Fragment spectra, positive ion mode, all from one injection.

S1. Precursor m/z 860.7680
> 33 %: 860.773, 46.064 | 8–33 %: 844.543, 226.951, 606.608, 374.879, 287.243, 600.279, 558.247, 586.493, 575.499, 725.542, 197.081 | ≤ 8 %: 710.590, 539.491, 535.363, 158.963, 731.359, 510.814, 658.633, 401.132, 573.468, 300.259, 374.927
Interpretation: Tentative composition C54H102NO6+.

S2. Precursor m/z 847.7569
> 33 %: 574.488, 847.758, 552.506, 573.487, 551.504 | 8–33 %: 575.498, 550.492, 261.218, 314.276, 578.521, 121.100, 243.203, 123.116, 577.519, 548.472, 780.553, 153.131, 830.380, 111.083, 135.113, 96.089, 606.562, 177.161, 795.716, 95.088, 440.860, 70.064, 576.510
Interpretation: Fragments with one fitting formula: 135.113 C5H15N2O2+, 70.064 C4H8N+.

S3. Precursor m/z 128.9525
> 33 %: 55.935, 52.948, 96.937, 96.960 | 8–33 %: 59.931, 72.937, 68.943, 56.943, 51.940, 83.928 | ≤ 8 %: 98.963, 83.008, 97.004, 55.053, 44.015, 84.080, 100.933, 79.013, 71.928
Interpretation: Likely inorganic or metal-containing ion. Estimated probability 0.80.

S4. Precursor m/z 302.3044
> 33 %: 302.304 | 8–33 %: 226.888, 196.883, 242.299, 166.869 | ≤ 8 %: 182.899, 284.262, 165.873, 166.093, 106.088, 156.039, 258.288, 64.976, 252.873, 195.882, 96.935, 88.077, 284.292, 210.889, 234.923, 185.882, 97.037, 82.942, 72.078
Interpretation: Tentative composition C18H40NO2+.

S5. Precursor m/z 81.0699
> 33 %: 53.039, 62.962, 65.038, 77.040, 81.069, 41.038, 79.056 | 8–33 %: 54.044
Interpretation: The ion at 41.038 would be the monomer if this is a proton-bound dimer. Mass differences fit C2H4 to 53.039. Fragments with one fitting formula: 53.039 C4H5+, 41.038 C3H5+.

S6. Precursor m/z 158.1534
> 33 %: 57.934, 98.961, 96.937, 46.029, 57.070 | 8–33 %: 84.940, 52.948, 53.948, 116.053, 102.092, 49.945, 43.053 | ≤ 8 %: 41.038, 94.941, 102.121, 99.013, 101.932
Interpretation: Tentative composition C9H20NO+. This spectrum alone may not be enough to confirm it. Some main peaks are unassigned, so the spectrum may be mixed.

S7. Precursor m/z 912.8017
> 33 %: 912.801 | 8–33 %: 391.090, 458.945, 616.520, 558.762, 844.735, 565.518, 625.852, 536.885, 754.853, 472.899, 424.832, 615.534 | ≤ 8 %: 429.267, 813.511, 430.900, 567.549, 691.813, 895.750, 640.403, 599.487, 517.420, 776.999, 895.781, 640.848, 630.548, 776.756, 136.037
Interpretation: Tentative composition C58H106NO6+.

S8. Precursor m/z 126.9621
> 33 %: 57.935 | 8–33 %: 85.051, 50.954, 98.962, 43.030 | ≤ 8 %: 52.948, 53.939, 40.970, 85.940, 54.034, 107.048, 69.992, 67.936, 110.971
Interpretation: Likely inorganic or metal-containing ion. Estimated probability 0.80.

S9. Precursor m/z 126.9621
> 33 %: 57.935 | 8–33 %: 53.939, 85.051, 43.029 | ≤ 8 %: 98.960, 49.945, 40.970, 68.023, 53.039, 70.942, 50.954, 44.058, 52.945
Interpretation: Likely inorganic or metal-containing ion. Estimated probability 0.80.

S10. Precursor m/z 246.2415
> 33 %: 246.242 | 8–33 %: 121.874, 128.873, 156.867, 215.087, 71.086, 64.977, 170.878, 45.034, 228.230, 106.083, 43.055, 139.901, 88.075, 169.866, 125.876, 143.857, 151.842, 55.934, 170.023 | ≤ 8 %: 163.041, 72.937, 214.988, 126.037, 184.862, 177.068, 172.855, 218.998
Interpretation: Tentative composition C14H32NO2+.

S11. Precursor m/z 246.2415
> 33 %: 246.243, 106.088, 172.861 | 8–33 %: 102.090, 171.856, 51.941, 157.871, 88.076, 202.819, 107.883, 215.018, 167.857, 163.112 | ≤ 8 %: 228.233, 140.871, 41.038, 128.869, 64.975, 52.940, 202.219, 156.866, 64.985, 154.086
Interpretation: Tentative composition C14H32NO2+. Some main peaks are unassigned, so the spectrum may be mixed.

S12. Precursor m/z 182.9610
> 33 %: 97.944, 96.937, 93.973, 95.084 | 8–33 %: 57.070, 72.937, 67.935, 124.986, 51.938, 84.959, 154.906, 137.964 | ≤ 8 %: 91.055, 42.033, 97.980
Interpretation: Likely inorganic or metal-containing ion. Estimated probability 0.80.

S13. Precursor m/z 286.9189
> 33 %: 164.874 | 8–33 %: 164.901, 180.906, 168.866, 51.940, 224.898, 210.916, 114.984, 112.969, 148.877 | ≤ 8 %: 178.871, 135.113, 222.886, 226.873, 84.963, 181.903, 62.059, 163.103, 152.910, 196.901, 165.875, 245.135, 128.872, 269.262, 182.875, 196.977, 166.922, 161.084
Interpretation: Likely inorganic or metal-containing ion. Estimated probability 0.65.

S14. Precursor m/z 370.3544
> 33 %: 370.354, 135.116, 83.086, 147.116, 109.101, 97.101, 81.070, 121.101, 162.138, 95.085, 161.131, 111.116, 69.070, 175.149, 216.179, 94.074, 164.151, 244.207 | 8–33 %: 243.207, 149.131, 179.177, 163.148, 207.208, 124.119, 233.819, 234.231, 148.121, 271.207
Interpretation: Fragments with one fitting formula: 163.148 C12H19+, 135.116 C10H15+, 121.101 C9H13+, 111.116 C8H15+, 109.101 C8H13+, 97.101 C7H13+, 95.085 C7H11+, 83.086 C6H11+, 81.070 C6H9+, 69.070 C5H9+.

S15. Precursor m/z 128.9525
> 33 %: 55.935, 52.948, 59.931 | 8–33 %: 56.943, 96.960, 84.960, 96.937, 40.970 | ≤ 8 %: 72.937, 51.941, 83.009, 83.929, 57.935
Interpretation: Likely inorganic or metal-containing ion. Estimated probability 0.80.

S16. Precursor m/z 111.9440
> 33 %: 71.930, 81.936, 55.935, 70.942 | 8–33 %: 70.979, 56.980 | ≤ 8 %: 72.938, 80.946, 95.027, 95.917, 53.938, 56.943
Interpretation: Likely inorganic or metal-containing ion. Estimated probability 0.80.

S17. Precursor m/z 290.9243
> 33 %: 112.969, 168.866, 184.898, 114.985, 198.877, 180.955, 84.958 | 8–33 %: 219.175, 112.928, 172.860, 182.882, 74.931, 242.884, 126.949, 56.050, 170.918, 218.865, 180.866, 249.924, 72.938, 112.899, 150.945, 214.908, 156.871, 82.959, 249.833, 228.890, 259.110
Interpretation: Likely inorganic or metal-containing ion. Estimated probability 0.65.

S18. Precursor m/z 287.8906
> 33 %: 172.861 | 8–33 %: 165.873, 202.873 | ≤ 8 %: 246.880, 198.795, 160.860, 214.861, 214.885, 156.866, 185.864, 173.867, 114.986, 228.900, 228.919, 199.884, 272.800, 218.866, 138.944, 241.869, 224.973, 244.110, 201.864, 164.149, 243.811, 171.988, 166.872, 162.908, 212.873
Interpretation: Likely inorganic or metal-containing ion. Estimated probability 0.65.

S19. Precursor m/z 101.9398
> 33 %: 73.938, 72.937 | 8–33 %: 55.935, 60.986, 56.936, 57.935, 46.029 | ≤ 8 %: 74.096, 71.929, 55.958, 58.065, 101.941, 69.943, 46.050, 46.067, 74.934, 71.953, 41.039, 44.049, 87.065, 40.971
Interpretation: Likely inorganic or metal-containing ion. Estimated probability 0.80.

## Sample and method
Source: Homo sapiens
MS platform: 6545 Q-TOF LC/MS
Data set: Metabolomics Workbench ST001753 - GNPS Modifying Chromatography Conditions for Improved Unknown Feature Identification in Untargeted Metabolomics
Keywords: GNPS
